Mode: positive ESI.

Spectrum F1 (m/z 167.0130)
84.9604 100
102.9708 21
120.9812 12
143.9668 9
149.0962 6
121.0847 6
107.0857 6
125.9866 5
Reads as inorganic or metal-containing ion. Retention time: 7.8 min.

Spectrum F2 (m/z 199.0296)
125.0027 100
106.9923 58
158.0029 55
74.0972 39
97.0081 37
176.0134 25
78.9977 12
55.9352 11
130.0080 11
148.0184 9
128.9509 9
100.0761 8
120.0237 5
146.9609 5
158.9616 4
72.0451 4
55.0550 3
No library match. Formula: undetermined. Retention time: 7.8 min.

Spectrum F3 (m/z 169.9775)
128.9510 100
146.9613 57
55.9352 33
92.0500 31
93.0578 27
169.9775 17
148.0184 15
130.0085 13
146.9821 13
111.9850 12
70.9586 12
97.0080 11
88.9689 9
Reads as inorganic or metal-containing ion. Retention time: 7.8 min.

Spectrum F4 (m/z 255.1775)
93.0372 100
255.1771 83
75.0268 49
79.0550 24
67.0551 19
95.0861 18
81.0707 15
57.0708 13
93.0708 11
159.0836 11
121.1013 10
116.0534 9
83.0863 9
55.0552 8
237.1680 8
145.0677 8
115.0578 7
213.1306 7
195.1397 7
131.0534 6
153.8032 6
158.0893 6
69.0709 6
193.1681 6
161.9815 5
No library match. Ranked ion formulas (unconfirmed): C15H27OS+, score 0.57. Assuming C15H27OS+: assigned ions: 237.1680 C15H25S+, 159.0836 C8H15OS+, 131.0534 C6H11OS+, 121.1013 C9H13+, 115.0578 C6H11S+, 95.0861 C7H11+, 93.0708 C7H9+, 93.0372 C3H9OS+, 83.0863 C6H11+, 81.0707 C6H9+, 79.0550 C6H7+, 75.0268 C3H7S+, 69.0709 C5H9+, 67.0551 C5H7+, 57.0708 C4H9+, 55.0552 C4H7+. Retention time: 7.8 min.

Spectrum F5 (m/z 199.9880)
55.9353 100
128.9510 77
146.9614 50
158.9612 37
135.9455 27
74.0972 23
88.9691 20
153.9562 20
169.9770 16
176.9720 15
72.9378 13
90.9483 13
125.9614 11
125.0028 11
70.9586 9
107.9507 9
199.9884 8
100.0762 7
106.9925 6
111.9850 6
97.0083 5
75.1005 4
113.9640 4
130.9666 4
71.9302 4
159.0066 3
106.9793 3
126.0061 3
Reads as inorganic or metal-containing ion. Retention time: 7.8 min.

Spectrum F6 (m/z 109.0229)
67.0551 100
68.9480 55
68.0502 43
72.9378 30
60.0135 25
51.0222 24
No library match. Formula: undetermined. Retention time: 7.8 min.

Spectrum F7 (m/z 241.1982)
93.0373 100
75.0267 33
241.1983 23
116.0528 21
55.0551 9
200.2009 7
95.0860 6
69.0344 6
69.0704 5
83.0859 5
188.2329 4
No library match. Formula: undetermined. Retention time: 7.8 min.

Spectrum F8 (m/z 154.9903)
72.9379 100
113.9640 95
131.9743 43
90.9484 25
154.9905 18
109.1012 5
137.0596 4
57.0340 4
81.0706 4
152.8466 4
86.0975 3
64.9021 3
Reads as inorganic or metal-containing ion. Retention time: 7.9 min.

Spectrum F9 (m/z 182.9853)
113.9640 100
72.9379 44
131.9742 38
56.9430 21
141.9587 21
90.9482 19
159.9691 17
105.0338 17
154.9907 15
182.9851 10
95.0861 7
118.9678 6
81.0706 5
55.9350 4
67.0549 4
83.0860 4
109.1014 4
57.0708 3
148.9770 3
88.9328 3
Reads as inorganic or metal-containing ion. Retention time: 7.9 min.

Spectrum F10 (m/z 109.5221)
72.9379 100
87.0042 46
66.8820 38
Reads as inorganic or metal-containing ion. This scan alone may not settle the call. Retention time: 7.9 min.

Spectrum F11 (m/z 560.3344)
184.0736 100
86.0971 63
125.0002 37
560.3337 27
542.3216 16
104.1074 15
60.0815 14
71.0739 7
Ion C28H51NO8P+, likely [M+H]+ of C28H50NO8P; structure open. Likely class: Glycerophospholipids. Retention time: 7.9 min.
Assigned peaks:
  m/z 60.0815 C3H10N+
  m/z 86.0971 C5H12N+
  m/z 104.1074 C5H14NO+
  m/z 125.0002 C2H6O4P+
  m/z 184.0736 C5H15NO4P+
  m/z 560.3337 C28H51NO8P+ (precursor)

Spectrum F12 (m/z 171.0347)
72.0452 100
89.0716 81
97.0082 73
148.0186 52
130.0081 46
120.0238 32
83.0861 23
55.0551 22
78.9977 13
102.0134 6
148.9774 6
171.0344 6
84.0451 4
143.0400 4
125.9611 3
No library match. Formula: undetermined. Retention time: 7.9 min.

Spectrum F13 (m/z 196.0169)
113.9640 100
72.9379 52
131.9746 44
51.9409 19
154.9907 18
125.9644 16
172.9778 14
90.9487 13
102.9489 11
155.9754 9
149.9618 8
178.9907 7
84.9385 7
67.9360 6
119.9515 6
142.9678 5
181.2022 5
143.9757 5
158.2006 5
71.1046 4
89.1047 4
Reads as inorganic or metal-containing ion. Retention time: 7.9 min.

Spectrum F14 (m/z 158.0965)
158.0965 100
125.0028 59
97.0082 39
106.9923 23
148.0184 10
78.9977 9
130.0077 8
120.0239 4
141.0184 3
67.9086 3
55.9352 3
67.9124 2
Best ion formula, uncertain: C11H12N+. May be an in-source fragment. Some main peaks are unassigned, so the spectrum may be mixed. Retention time: 7.9 min.

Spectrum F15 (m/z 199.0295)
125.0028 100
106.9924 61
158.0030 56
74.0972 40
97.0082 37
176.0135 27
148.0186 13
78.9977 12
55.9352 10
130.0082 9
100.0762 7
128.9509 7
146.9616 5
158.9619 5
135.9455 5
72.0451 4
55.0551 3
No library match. Formula: undetermined. Retention time: 7.9 min.

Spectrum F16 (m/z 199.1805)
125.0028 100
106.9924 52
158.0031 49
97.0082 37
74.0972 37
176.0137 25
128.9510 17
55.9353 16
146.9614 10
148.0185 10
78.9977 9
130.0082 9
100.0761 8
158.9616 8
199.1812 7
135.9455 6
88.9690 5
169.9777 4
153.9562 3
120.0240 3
Best ion formula, uncertain: C11H23N2O+. Some main peaks are unassigned, so the spectrum may be mixed. Retention time: 7.9 min.

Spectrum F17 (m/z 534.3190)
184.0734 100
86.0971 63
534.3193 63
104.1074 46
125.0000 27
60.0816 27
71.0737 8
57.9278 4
Probably PC 18:2, C26H48NO8P, as [M+H]+. Retention time: 7.9 min.
Assigned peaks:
  m/z 60.0816 C3H10N+
  m/z 86.0971 C5H12N+
  m/z 104.1074 C5H14NO+
  m/z 125.0000 C2H6O4P+
  m/z 184.0734 C5H15NO4P+
  m/z 534.3193 C26H49NO8P+ (precursor)

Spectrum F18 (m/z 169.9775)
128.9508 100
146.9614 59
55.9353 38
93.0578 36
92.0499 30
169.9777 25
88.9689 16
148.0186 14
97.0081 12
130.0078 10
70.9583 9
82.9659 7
Reads as inorganic or metal-containing ion. Retention time: 7.9 min.

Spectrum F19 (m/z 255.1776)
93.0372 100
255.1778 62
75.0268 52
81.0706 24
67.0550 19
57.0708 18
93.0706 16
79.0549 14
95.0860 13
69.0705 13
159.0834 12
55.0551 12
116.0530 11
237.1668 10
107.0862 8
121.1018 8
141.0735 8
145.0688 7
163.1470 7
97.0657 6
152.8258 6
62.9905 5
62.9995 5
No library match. Ranked ion formulas (unconfirmed): C15H27OS+, score 0.63. Assuming C15H27OS+: fragments: 145.0688 C7H13OS+, 141.0735 C8H13S+, 121.1018 C9H13+, 107.0862 C8H11+, 97.0657 C6H9O+, 95.0860 C7H11+, 93.0706 C7H9+, 93.0372 C3H9OS+, 81.0706 C6H9+, 79.0549 C6H7+, 75.0268 C3H7S+, 69.0705 C5H9+, 67.0550 C5H7+, 62.9905 CH3OS+, 57.0708 C4H9+, 55.0551 C4H7+. Precursor loses H2O to 237.1668. Retention time: 7.9 min.

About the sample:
Source: Mus musculus domesticus
Acquired on: Q Exactive
Material: serum
Dataset: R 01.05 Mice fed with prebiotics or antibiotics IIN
